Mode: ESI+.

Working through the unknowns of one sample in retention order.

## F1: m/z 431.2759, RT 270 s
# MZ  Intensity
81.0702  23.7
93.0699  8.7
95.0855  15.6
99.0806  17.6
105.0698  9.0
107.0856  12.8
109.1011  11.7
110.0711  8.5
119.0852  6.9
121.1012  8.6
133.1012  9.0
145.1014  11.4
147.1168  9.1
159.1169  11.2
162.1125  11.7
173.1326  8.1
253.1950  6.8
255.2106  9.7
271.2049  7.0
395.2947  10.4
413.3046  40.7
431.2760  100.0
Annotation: C24H40NaO5+; most likely C24H40O5 as [M+Na]+. No structure assigned. Likely class: Steroids and steroid derivatives.
Assigned peaks: 81.0702: C6H9+ | 93.0699: C7H9+ | 95.0855: C7H11+ | 99.0806: C6H11O+ | 105.0698: C8H9+ | 107.0856: C8H11+ | 109.1011: C8H13+ | 119.0852: C9H11+ | 121.1012: C9H13+ | 133.1012: C10H13+ | 145.1014: C11H13+ | 147.1168: C11H15+ | 159.1169: C12H15+ | 173.1326: C13H17+ | 255.2106: C19H27+ | 271.2049: C19H27O+ | 431.2760: precursor
Candidates for C24H40O5 [M+Na]+, with the chance of each: cholic acid, CC(CCC(=O)O)C1CCC2C3C(O)CC4CC(O)CCC4(C)C3CC(O)C12C: 22% | CC(C(=O)OCCO)C1CCC2C3C(O)CC4CC(O)CCC4(C)C3CCC12C: 5% | 3alpha,11beta,12beta-Trihydroxy-5beta-cholan-24-oic Acid, CC(CCC(=O)O)C1CCC2C3CCC4CC(O)CCC4(C)C3C(O)C(O)C12C: 4% | 6a,12a-Dihydroxylithocholic acid, CC(CCC(=O)O)C1CCC2C3CC(O)C4CC(O)CCC4(C)C3CC(O)C12C: 4% | 1,3,12-Trihydroxycholan-24-oic acid, CC(CCC(=O)O)C1CCC2C3CCC4CC(O)CC(O)C4(C)C3CC(O)C12C: 3% | something else: 62%

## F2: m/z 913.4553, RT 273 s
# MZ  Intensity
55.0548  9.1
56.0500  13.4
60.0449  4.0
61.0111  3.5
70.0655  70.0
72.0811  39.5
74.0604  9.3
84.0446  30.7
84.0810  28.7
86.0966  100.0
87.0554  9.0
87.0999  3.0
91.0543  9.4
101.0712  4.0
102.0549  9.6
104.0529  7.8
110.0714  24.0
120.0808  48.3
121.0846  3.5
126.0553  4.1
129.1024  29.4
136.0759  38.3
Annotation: Fragments with one fitting formula: 136.0759 C8H10NO+, 129.1024 C6H13N2O+, 120.0808 C8H10N+, 110.0714 C5H8N3+, 102.0549 C4H8NO2+, 91.0543 C7H7+, 87.0554 C3H7N2O+, 86.0966 C5H12N+, 84.0810 C5H10N+, 84.0446 C4H6NO+, 74.0604 C3H8NO+, 72.0811 C4H10N+, 70.0655 C4H8N+, 56.0500 C3H6N+, 55.0548 C4H7+. Commonly read as 136.0759 (tyrosine immonium), 120.0808 (phenylalanine immonium), 110.0714 (histidine immonium), though other structures fit.

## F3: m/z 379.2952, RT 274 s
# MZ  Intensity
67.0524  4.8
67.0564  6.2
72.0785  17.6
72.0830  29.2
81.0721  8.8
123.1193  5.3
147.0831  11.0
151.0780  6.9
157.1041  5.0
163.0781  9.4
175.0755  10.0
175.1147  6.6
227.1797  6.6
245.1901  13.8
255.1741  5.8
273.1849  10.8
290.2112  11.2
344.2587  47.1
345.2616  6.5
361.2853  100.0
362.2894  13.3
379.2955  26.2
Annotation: Best ion formula, uncertain: C22H39N2O3+. A better scan would help confirm this.
Assigned peaks: 175.0755: C11H11O2+ | 245.1901: C17H25O+ | 290.2112: C18H28NO2+ (C4H11NO lost) | 344.2587: C22H34NO2+ (H2O + NH3 lost) | 361.2853: C22H37N2O2+ (H2O lost) | 379.2955: precursor

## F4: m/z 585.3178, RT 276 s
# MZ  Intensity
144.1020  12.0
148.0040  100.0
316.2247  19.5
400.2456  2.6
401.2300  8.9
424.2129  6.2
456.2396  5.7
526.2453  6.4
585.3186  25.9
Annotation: Best ion formula, uncertain: C27H50N2NaO8S+.
Assigned peaks: 144.1020: C7H14NO2+ | 316.2247: C18H31NNaO2+ | 424.2129: C20H35NNaO5S+ | 456.2396: C21H39NNaO6S+ | 526.2453: C24H41NNaO8S+ (C3H9N lost) | 585.3186: precursor
Candidates for C27H50N2O8S [M+Na]+, with the chance of each: C[N+](C)(C)CC(CC(=O)[O-])OC(=O)CCCCCCCC=CCCCCCCCC(=O)NCCS(=O)(=O)O (in silico): 15% | something else: 85%

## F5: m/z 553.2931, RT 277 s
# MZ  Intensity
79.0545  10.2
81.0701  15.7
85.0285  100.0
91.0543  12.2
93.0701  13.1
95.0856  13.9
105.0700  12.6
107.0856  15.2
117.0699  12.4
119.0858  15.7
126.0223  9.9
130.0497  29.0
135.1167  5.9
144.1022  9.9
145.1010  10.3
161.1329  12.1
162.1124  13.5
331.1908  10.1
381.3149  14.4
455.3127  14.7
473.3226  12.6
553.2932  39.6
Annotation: Fragments with one fitting formula: 162.1124 C7H16NO3+, 161.1329 C12H17+, 145.1010 C11H13+, 144.1022 C7H14NO2+, 135.1167 C10H15+, 130.0497 C5H8NO3+, 119.0858 C9H11+, 117.0699 C9H9+, 107.0856 C8H11+, 105.0700 C8H9+, 95.0856 C7H11+, 93.0701 C7H9+, 91.0543 C7H7+, 85.0285 C4H5O2+, 81.0701 C6H9+, 79.0545 C6H7+. Ranked ion formulas (unconfirmed): C28H45N2O7S+ 0.12.

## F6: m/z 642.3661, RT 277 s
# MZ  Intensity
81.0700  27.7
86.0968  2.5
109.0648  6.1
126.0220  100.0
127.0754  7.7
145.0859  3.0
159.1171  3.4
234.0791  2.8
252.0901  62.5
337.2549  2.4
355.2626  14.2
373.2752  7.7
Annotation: Best ion formula, uncertain: C33H56NO9S+.
Assigned peaks: 81.0700: C6H9+ | 109.0648: C7H9O+ | 126.0220: C2H8NO3S+ | 127.0754: C7H11O2+ | 252.0901: C9H18NO5S+ | 355.2626: C24H35O2+ | 373.2752: C24H37O3+

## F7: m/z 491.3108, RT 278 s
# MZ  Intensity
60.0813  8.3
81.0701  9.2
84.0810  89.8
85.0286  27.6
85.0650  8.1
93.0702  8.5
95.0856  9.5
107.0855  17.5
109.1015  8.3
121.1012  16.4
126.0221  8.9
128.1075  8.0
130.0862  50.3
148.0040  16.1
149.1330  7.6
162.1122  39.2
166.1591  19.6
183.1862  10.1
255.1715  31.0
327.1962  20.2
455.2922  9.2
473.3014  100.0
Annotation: Composition C27H43N2O6+; not identified further. A better scan would help confirm this.
Assigned peaks: 60.0813: C3H10N+ | 81.0701: C6H9+ | 84.0810: C5H10N+ | 85.0286: C4H5O2+ | 85.0650: C5H9O+ | 93.0702: C7H9+ | 95.0856: C7H11+ | 107.0855: C8H11+ | 109.1015: C8H13+ | 121.1012: C9H13+ | 128.1075: C7H14NO+ | 130.0862: C6H12NO2+ | 149.1330: C11H17+ | 162.1122: C7H16NO3+ | 166.1591: C11H20N+ | 183.1862: C11H23N2+ | 255.1715: C13H23N2O3+ | 327.1962: C21H27O3+ | 455.2922: C27H39N2O4+ (2 H2O lost) | 473.3014: C27H41N2O5+ (H2O lost)

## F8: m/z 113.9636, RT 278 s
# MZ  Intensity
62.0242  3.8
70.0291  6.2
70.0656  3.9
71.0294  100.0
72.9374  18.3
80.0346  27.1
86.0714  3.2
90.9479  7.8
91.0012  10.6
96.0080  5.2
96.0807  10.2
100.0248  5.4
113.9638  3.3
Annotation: Likely iron adduct ion: FeC2H4NO+. A better scan would help confirm this.

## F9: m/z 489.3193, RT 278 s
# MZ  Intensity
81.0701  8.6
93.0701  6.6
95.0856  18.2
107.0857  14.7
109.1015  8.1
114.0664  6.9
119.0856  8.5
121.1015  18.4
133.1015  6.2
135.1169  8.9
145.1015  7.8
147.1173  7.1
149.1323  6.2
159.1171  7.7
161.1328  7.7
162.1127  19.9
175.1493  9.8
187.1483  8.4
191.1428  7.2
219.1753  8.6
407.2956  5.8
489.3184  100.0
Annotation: Fragments with one fitting formula: 162.1127 C7H16NO3+, 161.1328 C12H17+, 159.1171 C12H15+, 149.1323 C11H17+, 147.1173 C11H15+, 145.1015 C11H13+, 135.1169 C10H15+, 133.1015 C10H13+, 121.1015 C9H13+, 119.0856 C9H11+, 114.0664 C4H8N3O+, 109.1015 C8H13+, 107.0857 C8H11+, 95.0856 C7H11+, 93.0701 C7H9+, 81.0701 C6H9+.

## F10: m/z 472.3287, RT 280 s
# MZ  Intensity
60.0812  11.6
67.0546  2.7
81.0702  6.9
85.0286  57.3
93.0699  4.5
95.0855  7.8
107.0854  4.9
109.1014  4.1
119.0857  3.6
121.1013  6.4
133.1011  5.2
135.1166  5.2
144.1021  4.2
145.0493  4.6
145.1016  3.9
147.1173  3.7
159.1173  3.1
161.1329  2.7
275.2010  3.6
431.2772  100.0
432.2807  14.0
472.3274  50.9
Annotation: Composition C25H46NO7+; not identified further.

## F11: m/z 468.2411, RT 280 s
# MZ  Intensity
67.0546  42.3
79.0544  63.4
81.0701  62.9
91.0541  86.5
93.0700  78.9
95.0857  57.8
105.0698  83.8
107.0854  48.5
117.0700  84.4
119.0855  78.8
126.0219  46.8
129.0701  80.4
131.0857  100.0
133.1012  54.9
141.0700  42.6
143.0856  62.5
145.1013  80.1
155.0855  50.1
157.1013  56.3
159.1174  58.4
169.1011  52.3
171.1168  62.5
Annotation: Ranked ion formulas (unconfirmed): C24H38NO6S+ 0.85. Assuming C24H38NO6S+: fragments: 171.1168 C13H15+, 169.1011 C13H13+, 159.1174 C12H15+, 157.1013 C12H13+, 155.0855 C12H11+, 145.1013 C11H13+, 143.0856 C11H11+, 141.0700 C11H9+, 133.1012 C10H13+, 131.0857 C10H11+, 129.0701 C10H9+, 126.0219 C2H8NO3S+, 119.0855 C9H11+, 117.0700 C9H9+, 107.0854 C8H11+, 105.0698 C8H9+, 95.0857 C7H11+, 93.0700 C7H9+, 91.0541 C7H7+, 81.0701 C6H9+, 79.0544 C6H7+, 67.0546 C5H7+.

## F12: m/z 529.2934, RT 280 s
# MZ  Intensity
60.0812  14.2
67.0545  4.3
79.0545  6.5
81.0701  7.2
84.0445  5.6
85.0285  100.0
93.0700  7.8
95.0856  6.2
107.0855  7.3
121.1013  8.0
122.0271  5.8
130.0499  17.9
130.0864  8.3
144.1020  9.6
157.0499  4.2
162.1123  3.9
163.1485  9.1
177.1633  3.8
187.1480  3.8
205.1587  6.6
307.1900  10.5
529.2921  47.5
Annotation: Ranked ion formulas (unconfirmed): C26H45N2O7S+ 0.52. Assuming C26H45N2O7S+: fragments: 307.1900 C18H27O4+, 205.1587 C14H21O+, 163.1485 C12H19+, 157.0499 C7H9O4+, 144.1020 C7H14NO2+, 130.0864 C6H12NO2+, 130.0499 C5H8NO3+, 122.0271 C3H8NO2S+, 121.1013 C9H13+, 107.0855 C8H11+, 95.0856 C7H11+, 93.0700 C7H9+, 85.0285 C4H5O2+, 84.0445 C4H6NO+, 81.0701 C6H9+, 79.0545 C6H7+, 67.0545 C5H7+, 60.0812 C3H10N+.

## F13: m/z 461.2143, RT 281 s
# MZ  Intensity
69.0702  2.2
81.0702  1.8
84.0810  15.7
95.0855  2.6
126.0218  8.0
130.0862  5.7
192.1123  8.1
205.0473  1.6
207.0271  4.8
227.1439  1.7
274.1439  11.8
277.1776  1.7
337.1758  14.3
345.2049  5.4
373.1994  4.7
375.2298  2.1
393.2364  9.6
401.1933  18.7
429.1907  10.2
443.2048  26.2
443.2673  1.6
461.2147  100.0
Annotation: Mass differences fit H2O to 443.2048, C2H4O2 to 401.1933. Fragments with one fitting formula: 130.0862 C6H12NO2+, 95.0855 C7H11+, 84.0810 C5H10N+, 81.0702 C6H9+, 69.0702 C5H9+. Commonly read as 84.0810 (lysine or pipecolate immonium), though other structures fit.

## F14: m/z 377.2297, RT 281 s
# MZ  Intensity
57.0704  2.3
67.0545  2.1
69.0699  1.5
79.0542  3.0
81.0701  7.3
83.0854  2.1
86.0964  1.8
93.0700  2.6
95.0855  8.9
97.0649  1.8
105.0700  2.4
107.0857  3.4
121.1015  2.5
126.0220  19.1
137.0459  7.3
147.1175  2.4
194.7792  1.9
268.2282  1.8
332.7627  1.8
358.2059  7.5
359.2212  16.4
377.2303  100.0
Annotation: Best ion formula, uncertain: C20H34NaO5+.

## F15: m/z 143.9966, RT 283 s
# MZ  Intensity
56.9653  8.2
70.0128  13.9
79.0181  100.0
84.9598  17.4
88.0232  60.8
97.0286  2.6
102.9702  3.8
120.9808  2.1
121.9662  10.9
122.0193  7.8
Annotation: Likely inorganic or metal-containing ion. A better scan would help confirm this.

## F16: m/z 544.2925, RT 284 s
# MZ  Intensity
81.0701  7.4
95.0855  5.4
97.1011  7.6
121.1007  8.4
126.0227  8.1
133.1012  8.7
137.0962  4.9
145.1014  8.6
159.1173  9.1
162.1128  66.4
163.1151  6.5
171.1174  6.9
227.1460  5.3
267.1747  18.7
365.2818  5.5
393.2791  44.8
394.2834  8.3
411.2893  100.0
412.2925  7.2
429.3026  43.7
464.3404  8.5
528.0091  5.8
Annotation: Fragments with one fitting formula: 171.1174 C13H15+, 162.1128 C7H16NO3+, 159.1173 C12H15+, 145.1014 C11H13+, 133.1012 C10H13+, 121.1007 C9H13+, 97.1011 C7H13+, 95.0855 C7H11+, 81.0701 C6H9+.

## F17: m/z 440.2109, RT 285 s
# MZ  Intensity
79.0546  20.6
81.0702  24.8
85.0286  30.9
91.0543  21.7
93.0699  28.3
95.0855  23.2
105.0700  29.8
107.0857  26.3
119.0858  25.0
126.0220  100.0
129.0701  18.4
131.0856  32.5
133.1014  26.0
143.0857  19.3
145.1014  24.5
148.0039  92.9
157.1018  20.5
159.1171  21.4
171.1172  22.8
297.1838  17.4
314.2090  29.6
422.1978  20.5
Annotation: Fragments with one fitting formula: 171.1172 C13H15+, 159.1171 C12H15+, 157.1018 C12H13+, 145.1014 C11H13+, 143.0857 C11H11+, 133.1014 C10H13+, 131.0856 C10H11+, 129.0701 C10H9+, 119.0858 C9H11+, 107.0857 C8H11+, 105.0700 C8H9+, 95.0855 C7H11+, 93.0699 C7H9+, 91.0543 C7H7+, 85.0286 C4H5O2+, 81.0702 C6H9+, 79.0546 C6H7+. Commonly read as 91.0543 (benzyl or tropylium), though other structures fit.

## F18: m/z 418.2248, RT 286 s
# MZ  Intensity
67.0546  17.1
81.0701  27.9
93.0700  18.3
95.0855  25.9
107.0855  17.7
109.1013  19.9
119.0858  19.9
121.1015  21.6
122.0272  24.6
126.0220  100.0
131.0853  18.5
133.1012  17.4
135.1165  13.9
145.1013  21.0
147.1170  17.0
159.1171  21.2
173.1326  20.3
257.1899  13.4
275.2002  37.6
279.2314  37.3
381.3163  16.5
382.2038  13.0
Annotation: Best ion formula, uncertain: C20H36NO6S+.
Assigned peaks: 67.0546: C5H7+ | 81.0701: C6H9+ | 93.0700: C7H9+ | 95.0855: C7H11+ | 107.0855: C8H11+ | 109.1013: C8H13+ | 119.0858: C9H11+ | 121.1015: C9H13+ | 122.0272: C3H8NO2S+ | 126.0220: C2H8NO3S+ | 131.0853: C10H11+ | 133.1012: C10H13+ | 135.1165: C10H15+ | 145.1013: C11H13+ | 147.1170: C11H15+ | 159.1171: C12H15+ | 173.1326: C13H17+ | 257.1899: C18H25O+ | 275.2002: C18H27O2+ | 279.2314: C18H31O2+ | 382.2038: C20H32NO4S+ (2 H2O lost)

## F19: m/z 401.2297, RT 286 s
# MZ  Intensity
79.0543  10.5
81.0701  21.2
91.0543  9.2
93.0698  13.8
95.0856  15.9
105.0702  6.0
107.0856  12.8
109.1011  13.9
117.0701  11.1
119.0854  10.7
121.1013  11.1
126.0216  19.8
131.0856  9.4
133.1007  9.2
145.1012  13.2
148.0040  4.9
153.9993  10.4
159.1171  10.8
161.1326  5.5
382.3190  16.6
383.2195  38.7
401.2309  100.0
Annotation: Best ion formula, uncertain: C22H34NaO5+.
Assigned peaks: 79.0543: C6H7+ | 81.0701: C6H9+ | 91.0543: C7H7+ | 93.0698: C7H9+ | 95.0856: C7H11+ | 105.0702: C8H9+ | 107.0856: C8H11+ | 109.1011: C8H13+ | 117.0701: C9H9+ | 119.0854: C9H11+ | 121.1013: C9H13+ | 131.0856: C10H11+ | 133.1007: C10H13+ | 145.1012: C11H13+ | 159.1171: C12H15+ | 161.1326: C12H17+ | 383.2195: C22H32NaO4+ (H2O lost) | 401.2309: precursor

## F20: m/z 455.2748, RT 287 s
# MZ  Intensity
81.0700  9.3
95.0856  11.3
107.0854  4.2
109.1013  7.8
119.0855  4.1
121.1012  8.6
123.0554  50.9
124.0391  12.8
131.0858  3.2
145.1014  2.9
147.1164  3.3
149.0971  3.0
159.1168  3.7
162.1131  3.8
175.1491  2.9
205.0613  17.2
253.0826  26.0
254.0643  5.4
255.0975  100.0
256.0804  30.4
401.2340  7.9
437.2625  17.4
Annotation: Best ion formula, uncertain: C23H39N2O7+.
Assigned peaks: 81.0700: C6H9+ | 95.0856: C7H11+ | 107.0854: C8H11+ | 109.1013: C8H13+ | 119.0855: C9H11+ | 121.1012: C9H13+ | 123.0554: C6H7N2O+ | 124.0391: C6H6NO2+ | 205.0613: C10H9N2O3+ | 253.0826: C11H13N2O5+ | 255.0975: C11H15N2O5+

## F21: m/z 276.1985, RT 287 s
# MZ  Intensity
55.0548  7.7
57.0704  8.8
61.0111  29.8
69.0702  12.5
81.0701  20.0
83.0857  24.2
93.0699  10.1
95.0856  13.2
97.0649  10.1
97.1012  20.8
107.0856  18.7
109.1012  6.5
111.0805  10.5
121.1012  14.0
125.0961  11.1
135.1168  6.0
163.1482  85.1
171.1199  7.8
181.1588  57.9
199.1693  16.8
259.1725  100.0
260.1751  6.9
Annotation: Mass differences fit NH3 to 259.1725. Ranked ion formulas (unconfirmed): C14H30NO2S+ 0.63. The first would be C14H29NO2S as [M+H]+. Assuming C14H30NO2S+: fragment formulas: 259.1725 C14H27O2S+, 199.1693 C12H23O2+, 181.1588 C12H21O+, 171.1199 C10H19S+, 163.1482 C12H19+, 135.1168 C10H15+, 125.0961 C8H13O+, 121.1012 C9H13+, 111.0805 C7H11O+, 109.1012 C8H13+, 107.0856 C8H11+, 97.1012 C7H13+, 97.0649 C6H9O+, 95.0856 C7H11+, 93.0699 C7H9+, 83.0857 C6H11+, 81.0701 C6H9+, 69.0702 C5H9+, 61.0111 C2H5S+, 57.0704 C4H9+, 55.0548 C4H7+.

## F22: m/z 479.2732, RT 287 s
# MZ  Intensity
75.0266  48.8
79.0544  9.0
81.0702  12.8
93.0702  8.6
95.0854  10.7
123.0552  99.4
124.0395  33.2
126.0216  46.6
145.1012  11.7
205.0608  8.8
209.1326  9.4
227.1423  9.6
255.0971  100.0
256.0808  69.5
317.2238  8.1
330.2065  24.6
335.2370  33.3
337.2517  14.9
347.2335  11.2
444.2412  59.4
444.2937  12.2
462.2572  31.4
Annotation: Fragments with one fitting formula: 145.1012 C11H13+, 124.0395 C6H6NO2+, 123.0552 C6H7N2O+, 95.0854 C7H11+, 93.0702 C7H9+, 81.0702 C6H9+, 79.0544 C6H7+.
